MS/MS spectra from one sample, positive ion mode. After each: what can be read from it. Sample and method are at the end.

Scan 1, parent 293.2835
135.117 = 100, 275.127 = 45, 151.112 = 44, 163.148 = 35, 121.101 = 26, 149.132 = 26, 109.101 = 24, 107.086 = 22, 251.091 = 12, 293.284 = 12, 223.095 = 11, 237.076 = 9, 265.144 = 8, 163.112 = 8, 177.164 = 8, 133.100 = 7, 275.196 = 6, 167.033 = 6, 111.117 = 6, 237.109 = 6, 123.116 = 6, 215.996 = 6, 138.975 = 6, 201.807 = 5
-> By mass alone: 163.148 C12H19+, 151.112 C10H15O+, 149.132 C11H17+, 135.117 C10H15+, 123.116 C9H15+, 121.101 C9H13+, 111.117 C8H15+, 109.101 C8H13+, 107.086 C8H11+. Retention time: 7.4 min.

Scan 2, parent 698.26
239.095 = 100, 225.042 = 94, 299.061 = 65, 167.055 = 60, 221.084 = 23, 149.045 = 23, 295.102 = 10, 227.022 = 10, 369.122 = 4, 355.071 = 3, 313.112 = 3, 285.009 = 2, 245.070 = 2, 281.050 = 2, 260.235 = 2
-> Likely siloxane background ion. Retention time: 9.5 min.

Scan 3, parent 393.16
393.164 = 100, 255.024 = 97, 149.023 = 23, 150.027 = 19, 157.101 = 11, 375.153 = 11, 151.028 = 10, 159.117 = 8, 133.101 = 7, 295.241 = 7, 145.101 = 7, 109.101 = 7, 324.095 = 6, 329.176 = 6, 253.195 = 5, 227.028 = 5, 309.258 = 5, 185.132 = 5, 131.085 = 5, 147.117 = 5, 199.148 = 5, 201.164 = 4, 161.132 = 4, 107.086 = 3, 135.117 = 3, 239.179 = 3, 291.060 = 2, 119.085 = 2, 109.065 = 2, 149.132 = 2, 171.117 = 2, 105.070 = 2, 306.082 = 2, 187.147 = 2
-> By mass alone: 159.117 C12H15+, 157.101 C12H13+, 145.101 C11H13+, 133.101 C10H13+, 109.101 C8H13+. Retention time: 7.5 min.

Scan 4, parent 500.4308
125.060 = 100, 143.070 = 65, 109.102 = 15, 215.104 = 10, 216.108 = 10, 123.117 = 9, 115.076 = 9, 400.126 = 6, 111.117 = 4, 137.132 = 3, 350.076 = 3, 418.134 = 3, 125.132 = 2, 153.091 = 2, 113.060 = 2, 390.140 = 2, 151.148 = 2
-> By mass alone: 143.070 C7H11O3+, 125.060 C7H9O2+, 123.117 C9H15+, 115.076 C6H11O2+, 109.102 C8H13+. Retention time: 8.3 min.

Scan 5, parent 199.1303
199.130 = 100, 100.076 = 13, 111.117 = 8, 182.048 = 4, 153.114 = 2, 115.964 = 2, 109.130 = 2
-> Unassigned. Retention time: 11.5 min.

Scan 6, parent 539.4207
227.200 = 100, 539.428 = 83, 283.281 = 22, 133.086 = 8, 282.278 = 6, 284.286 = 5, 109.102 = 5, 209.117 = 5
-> By mass alone: 133.086 C6H13O3+. Retention time: 8.2 min.

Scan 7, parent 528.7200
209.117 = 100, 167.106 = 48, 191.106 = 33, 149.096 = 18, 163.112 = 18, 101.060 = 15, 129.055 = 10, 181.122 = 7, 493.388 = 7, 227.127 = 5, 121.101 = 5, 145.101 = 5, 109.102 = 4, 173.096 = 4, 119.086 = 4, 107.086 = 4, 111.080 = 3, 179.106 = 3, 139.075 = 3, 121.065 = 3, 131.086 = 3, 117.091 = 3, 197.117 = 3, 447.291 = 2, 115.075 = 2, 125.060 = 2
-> By mass alone: 163.112 C11H15O+, 149.096 C10H13O+, 129.055 C6H9O3+, 121.101 C9H13+, 101.060 C5H9O2+. Retention time: 7.8 min.

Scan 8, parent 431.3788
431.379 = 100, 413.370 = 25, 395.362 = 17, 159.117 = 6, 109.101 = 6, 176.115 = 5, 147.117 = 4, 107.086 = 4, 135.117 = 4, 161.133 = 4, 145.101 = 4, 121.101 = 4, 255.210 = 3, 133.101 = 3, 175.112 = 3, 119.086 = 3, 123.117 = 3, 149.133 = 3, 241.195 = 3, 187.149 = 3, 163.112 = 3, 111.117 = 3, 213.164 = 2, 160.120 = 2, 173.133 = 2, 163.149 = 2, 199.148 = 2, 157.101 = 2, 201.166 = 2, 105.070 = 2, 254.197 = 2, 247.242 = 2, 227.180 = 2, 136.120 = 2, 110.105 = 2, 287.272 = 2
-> By mass alone: 173.133 C13H17+, 163.149 C12H19+, 163.112 C11H15O+, 161.133 C12H17+, 159.117 C12H15+, 157.101 C12H13+, 149.133 C11H17+, 147.117 C11H15+, 145.101 C11H13+, 135.117 C10H15+, 133.101 C10H13+, 123.117 C9H15+, 121.101 C9H13+, 119.086 C9H11+, 111.117 C8H15+, 109.101 C8H13+, 107.086 C8H11+, 105.070 C8H9+. Retention time: 7.8 min.

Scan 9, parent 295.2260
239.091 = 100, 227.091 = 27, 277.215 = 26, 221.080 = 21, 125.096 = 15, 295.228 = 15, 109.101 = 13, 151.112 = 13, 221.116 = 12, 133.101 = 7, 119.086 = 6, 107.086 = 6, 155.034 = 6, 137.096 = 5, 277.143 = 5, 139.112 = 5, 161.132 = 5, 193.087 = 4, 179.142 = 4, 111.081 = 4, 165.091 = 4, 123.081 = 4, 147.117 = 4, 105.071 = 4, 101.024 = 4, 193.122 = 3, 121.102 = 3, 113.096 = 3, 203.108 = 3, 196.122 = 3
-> By mass alone: 151.112 C10H15O+, 137.096 C9H13O+, 133.101 C10H13+, 125.096 C8H13O+, 119.086 C9H11+, 109.101 C8H13+, 107.086 C8H11+. Retention time: 7.8 min.

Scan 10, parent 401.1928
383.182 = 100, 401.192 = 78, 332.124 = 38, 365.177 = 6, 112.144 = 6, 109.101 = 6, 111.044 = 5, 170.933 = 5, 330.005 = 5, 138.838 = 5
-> By mass alone: 111.044 C6H7O2+, 109.101 C8H13+. Retention time: 7.9 min.

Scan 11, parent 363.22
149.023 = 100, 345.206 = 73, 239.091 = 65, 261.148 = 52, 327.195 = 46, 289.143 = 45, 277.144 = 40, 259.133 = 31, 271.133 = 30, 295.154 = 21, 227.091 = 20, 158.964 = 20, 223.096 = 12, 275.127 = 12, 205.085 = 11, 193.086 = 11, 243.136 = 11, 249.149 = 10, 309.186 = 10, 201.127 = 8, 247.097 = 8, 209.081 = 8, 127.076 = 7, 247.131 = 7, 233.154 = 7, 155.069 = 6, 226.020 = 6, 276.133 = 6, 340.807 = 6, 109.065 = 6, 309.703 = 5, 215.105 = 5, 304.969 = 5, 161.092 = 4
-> By mass alone: 127.076 C7H11O2+, 109.065 C7H9O+. Retention time: 9.4 min.

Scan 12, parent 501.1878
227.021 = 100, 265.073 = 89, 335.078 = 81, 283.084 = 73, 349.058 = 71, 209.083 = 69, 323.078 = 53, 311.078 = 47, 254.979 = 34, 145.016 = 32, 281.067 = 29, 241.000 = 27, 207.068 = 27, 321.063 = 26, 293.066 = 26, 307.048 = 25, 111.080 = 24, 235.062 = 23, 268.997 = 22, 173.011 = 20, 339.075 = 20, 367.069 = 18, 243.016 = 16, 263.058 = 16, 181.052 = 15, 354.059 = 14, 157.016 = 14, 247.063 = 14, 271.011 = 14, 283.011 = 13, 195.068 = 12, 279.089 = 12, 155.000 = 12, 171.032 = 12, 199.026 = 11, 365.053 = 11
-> Probably not a sample metabolite as such: calcium adduct ion, CaC18H39NO10S+. Retention time: 8.1 min.

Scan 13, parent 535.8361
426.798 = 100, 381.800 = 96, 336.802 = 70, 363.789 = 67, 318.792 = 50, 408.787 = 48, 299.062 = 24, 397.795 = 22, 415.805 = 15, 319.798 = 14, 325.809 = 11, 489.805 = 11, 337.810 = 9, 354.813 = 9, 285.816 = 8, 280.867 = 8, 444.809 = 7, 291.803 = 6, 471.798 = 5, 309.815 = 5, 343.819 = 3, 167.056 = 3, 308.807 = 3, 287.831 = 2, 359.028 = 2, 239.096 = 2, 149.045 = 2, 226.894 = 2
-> Likely inorganic or metal-containing ion. Retention time: 11.3 min.

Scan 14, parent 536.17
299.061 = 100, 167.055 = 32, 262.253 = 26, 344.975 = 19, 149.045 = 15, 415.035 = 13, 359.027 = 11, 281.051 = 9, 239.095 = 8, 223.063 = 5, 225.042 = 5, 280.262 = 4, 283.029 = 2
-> Likely siloxane background ion. Retention time: 8.6 min.

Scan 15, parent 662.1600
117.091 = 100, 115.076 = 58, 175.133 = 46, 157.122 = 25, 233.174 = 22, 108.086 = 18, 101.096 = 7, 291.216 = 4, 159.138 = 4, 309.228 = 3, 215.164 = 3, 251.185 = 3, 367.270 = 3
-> By mass alone: 157.122 C9H17O2+, 117.091 C6H13O2+, 115.076 C6H11O2+, 101.096 C6H13O+. Retention time: 8.7 min.

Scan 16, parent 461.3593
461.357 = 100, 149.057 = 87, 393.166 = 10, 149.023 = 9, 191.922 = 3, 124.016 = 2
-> No annotation. Retention time: 8.3 min.

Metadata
Organisms in the study include: Homo sapiens, Felis catus
Acquired on: qExactive
Study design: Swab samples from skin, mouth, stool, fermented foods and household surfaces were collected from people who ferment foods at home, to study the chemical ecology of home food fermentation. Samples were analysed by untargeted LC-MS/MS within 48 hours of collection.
Extract: 70% methanol swab extract
Method: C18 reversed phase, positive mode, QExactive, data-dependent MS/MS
Project: Fermentation Festival Samples GNPS
